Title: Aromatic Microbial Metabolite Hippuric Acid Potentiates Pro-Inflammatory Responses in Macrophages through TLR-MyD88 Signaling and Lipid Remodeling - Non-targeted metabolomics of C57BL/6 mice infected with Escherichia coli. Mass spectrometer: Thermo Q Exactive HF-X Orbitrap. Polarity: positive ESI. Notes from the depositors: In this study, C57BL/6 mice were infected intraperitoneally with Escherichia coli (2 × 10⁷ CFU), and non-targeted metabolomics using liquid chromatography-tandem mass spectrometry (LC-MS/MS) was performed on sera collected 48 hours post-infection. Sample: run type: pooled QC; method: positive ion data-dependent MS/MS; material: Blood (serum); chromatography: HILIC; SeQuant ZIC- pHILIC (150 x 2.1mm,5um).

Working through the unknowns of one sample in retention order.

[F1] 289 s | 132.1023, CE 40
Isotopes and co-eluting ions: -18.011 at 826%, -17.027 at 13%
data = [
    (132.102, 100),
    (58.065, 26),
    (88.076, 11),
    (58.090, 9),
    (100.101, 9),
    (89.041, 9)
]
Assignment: Ion C6H14NO2+, likely [M+H]+ of C6H13NO2; structure open. Confidence 0.78.
Assigned peaks: 58.065 = C3H8N+ (loss of C3H6O2) | 88.076 = C4H10NO+ (loss of C2H4O) | 132.102 = precursor

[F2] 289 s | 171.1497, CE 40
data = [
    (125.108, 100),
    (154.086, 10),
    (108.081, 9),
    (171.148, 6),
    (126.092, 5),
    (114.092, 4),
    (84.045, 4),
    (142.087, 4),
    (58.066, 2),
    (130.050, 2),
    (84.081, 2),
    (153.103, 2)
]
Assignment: Ion C9H19N2O+, likely [M+H]+ of C9H18N2O; structure open. Confidence 0.80. The spectrum may be mixed.
Assigned peaks: 108.081 = C7H10N+ (loss of C2H9NO) | 114.092 = C6H12NO+ (loss of C3H7N) | 125.108 = C7H13N2+ (loss of C2H6O) | 126.092 = C7H12NO+ (loss of C2H7N) | 171.148 = precursor

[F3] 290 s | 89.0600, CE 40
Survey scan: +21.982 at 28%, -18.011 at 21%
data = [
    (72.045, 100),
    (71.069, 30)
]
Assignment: Ion formula probably C4H9O2+. Possibly formed in the source.

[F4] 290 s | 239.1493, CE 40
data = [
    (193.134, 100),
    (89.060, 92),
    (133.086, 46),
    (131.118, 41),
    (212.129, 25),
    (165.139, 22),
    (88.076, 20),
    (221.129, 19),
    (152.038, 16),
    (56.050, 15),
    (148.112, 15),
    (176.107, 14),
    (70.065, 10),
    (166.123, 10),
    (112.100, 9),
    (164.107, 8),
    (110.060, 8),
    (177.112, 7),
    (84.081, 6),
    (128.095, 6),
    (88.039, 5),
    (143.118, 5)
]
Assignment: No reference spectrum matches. Formula: undetermined. Low-mass fragments fit 166.123 C10H16NO+, 165.139 C10H17N2+, 143.118 C7H15N2O+, 133.086 C6H13O3+, 131.118 C6H15N2O+, 110.060 C6H8NO+, 89.060 C4H9O2+, 88.076 C4H10NO+, 88.039 C3H6NO2+, 84.081 C5H10N+, 70.065 C4H8N+, 56.050 C3H6N+. Commonly read as 133.086 (polyethylene glycol unit), 89.060 (polyethylene glycol unit), though other structures fit. The spectrum may be mixed.

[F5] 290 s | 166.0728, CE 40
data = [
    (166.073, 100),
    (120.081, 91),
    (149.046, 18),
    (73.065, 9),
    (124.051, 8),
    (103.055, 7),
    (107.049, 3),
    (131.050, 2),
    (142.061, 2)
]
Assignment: Ion formula probably C6H8N5O+. The spectrum may be mixed.

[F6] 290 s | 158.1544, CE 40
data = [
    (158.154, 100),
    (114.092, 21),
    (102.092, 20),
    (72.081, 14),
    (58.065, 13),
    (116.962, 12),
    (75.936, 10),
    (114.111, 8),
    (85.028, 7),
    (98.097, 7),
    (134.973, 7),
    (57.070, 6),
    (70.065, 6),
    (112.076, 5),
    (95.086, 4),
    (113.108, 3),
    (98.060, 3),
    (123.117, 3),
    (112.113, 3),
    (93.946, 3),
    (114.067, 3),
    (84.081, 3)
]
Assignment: Ion C9H20NO+, likely [M+H]+ of C9H19NO; structure open. Confidence 0.87. The spectrum may be mixed.
Assigned peaks: 57.070 = C4H9+ | 58.065 = C3H8N+ | 70.065 = C4H8N+ (loss of C5H12O) | 72.081 = C4H10N+ (loss of C5H10O) | 84.081 = C5H10N+ (loss of C4H10O) | 95.086 = C7H11+ (loss of C2H9NO) | 98.097 = C6H12N+ (loss of C3H8O) | 102.092 = C5H12NO+ (loss of C4H8) | 112.113 = C7H14N+ (loss of C2H6O) | 114.092 = C6H12NO+ (loss of C3H8) | 123.117 = C9H15+ (loss of H2O + NH3) | 158.154 = precursor

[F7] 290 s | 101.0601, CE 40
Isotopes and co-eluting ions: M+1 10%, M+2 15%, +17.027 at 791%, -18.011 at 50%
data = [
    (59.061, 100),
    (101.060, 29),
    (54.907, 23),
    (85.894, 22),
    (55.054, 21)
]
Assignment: Ion formula probably C5H9O2+.

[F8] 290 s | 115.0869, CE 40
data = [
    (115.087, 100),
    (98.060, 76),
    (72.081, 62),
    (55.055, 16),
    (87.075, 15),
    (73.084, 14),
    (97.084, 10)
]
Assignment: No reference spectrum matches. Formula candidates: C5H11N2O+ (66% of fragment height). The first would be C5H10N2O as [M+H]+. Assuming C5H11N2O+: fragment formulas: 98.060 C5H8NO+, 72.081 C4H10N+, 55.055 C4H7+. Precursor loses NH3 to 98.060, HNCO to 72.081. The spectrum may be mixed.

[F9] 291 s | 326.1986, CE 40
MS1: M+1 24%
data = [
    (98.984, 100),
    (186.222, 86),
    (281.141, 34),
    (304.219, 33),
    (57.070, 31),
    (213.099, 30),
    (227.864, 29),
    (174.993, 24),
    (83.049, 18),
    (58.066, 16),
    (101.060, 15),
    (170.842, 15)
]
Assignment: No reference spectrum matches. Formula: undetermined. Precursor loses C2H7N to 281.141. Low-mass fragments fit 101.060 C5H9O2+, 83.049 C5H7O+, 58.066 C3H8N+, 57.070 C4H9+.

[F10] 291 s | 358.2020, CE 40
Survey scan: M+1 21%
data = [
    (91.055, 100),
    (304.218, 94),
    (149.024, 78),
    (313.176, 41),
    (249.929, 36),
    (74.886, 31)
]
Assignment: Ion formula probably C21H28NO4+.

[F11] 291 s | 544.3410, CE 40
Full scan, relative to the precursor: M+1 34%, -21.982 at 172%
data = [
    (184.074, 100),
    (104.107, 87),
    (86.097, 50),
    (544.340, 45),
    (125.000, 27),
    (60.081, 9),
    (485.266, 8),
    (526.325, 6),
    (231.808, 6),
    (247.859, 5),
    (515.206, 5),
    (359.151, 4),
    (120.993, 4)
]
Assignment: Tentatively the lipid LPC 20:4 (C28H50NO7P, [M+H]+). Confidence 0.62.
Assigned peaks: 60.081 = C3H10N+ | 86.097 = C5H12N+ | 104.107 = C5H14NO+ | 125.000 = C2H6O4P+ | 184.074 = C5H15NO4P+ | 485.266 = C25H42O7P+ (loss of C3H9N) | 544.340 = precursor

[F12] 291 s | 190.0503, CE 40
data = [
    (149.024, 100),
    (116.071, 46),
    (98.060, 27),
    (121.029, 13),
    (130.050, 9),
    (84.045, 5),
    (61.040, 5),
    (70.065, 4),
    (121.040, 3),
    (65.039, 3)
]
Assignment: Ion formula probably C10H8NO3+. Confidence 0.86. The spectrum may be mixed.
Assigned peaks: 121.029 = C7H5O2+ (loss of C3H3NO) | 149.024 = C8H5O3+ (loss of C2H3N)

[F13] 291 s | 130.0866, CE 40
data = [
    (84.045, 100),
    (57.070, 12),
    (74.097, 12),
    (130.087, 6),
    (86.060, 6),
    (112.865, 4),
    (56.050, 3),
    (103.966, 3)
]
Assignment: Ion C6H12NO2+, likely [M+H]+ of C6H11NO2; structure open. Confidence 0.88. The spectrum may be mixed.
Chance of each structure for C6H11NO2 [M+H]+: Pipecolic acid, O=C(O)C1CCCCN1 (0.31) | none of these (0.69)
Assigned peaks: 57.070 = C4H9+ (loss of C2H3NO2) | 74.097 = C4H12N+ (loss of C2O2) | 84.045 = C4H6NO+ (loss of C2H6O) | 86.060 = C4H8NO+ (loss of C2H4O) | 130.087 = precursor

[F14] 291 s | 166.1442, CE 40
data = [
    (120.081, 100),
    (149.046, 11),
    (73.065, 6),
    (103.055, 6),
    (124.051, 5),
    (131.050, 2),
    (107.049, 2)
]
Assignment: Ion formula probably C7H20NO3+. The call may need more than this one scan. Some main peaks are unassigned, so the spectrum may be mixed. The spectrum may be mixed.

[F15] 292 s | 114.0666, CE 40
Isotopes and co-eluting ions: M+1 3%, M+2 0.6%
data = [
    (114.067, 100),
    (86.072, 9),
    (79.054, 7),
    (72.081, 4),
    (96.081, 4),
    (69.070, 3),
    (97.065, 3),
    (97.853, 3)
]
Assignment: Composition C4H8N3O+; not identified further. A better scan would help confirm this.

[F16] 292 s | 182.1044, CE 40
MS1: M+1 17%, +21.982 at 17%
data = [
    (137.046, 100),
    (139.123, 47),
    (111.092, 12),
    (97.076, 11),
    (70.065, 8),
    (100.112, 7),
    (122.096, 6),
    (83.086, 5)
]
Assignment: Ion formula probably C7H12N5O+. Confidence 0.88.
Assigned peaks: 70.065 = C4H8N+ | 97.076 = C5H9N2+ (loss of C2H3N3O) | 111.092 = C6H11N2+ (loss of CHN3O) | 137.046 = C5H5N4O+ (loss of C2H7N)

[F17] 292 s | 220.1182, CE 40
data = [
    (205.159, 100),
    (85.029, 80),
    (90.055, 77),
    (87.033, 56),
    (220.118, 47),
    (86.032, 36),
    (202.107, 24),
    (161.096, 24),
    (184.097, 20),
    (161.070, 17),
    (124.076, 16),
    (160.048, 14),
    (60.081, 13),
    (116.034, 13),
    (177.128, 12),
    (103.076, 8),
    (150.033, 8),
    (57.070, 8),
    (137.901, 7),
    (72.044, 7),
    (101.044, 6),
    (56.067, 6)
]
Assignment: Composition C9H18NO5+; not identified further. Confidence 0.94. The spectrum may be mixed.
Chance of each structure: pantothenic acid, CC(C)(CO)C(O)C(=O)NCCC(=O)O as [M+H]+ (0.39) | Hyacinthacine c4, CC1C(O)C(O)C2C(O)C(O)C(CO)N12 as [M+H]+ (0.06) | C[N+](C)(C)CC(CC(=O)O)OC(=O)CO as [M]+ (0.03) | none of these (0.52)
Assigned peaks: 57.070 = C4H9+ | 60.081 = C3H10N+ | 72.044 = C3H6NO+ | 85.029 = C4H5O2+ | 90.055 = C3H8NO2+ | 103.076 = C5H11O2+ | 116.034 = C4H6NO3+ | 124.076 = C7H10NO+ (loss of C2H8O4) | 184.097 = C9H14NO3+ (loss of 2 H2O) | 202.107 = C9H16NO4+ (loss of H2O) | 220.118 = precursor

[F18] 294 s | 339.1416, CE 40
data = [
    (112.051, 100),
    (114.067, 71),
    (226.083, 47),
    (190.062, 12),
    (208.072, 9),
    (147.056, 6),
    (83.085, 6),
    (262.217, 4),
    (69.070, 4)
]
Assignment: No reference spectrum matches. Formula candidates: C13H19N6O5+ (95% of fragment height). Low-mass fragments fit 114.067 C4H8N3O+, 112.051 C4H6N3O+, 83.085 C6H11+.

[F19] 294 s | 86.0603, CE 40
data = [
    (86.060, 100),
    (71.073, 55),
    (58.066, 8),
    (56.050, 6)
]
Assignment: Ion C4H8NO+, likely [M+H]+ of C4H7NO; structure open. The spectrum may be mixed.

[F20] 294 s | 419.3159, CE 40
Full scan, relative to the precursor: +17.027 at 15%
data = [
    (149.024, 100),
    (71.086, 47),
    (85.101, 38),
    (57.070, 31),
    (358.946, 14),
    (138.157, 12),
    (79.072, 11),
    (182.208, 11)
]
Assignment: Ion C26H43O4+, likely [M+H]+ of C26H42O4; structure open. Confidence 0.96.
Chance of each structure for C26H42O4 [M+H]+: Diisononyl phthalate, CC(C)CCCCCCOC(=O)c1ccccc1C(=O)OCCCCCCC(C)C (0.30) | Bis(3,5,5-trimethylhexyl) phthalate, CC(CCOC(=O)c1ccccc1C(=O)OCCC(C)CC(C)(C)C)CC(C)(C)C (0.05) | bis(2,4-dimethylheptyl) benzene-1,2-dicarboxylate, CCCC(C)CC(C)COC(=O)c1ccccc1C(=O)OCC(C)CC(C)CCC (0.03) | none of these (0.62)
Assigned peaks: 57.070 = C4H9+ | 71.086 = C5H11+ | 85.101 = C6H13+ | 149.024 = C8H5O3+

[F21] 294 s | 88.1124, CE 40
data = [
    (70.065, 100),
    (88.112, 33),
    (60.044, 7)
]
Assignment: Ion formula probably C5H14N+. The spectrum may be mixed.

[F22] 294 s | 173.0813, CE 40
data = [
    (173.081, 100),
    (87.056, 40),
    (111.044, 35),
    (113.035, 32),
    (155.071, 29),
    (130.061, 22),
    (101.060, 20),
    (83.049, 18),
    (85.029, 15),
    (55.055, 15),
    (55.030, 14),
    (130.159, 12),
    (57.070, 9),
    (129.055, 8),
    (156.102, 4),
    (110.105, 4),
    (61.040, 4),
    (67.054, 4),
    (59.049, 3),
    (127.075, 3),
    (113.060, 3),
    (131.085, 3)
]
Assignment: Composition C8H13O4+; not identified further. Possibly formed in the source. Confidence 0.96. The spectrum may be mixed.
Assigned peaks: 55.055 = C4H7+ | 57.070 = C4H9+ | 59.049 = C3H7O+ | 67.054 = C5H7+ | 83.049 = C5H7O+ (loss of C3H6O3) | 85.029 = C4H5O2+ (loss of C4H8O2) | 101.060 = C5H9O2+ (loss of C3H4O2) | 111.044 = C6H7O2+ (loss of C2H6O2) | 113.060 = C6H9O2+ (loss of C2H4O2) | 127.075 = C7H11O2+ (loss of CH2O2) | 129.055 = C6H9O3+ (loss of C2H4O) | 155.071 = C8H11O3+ (loss of H2O) | 173.081 = precursor
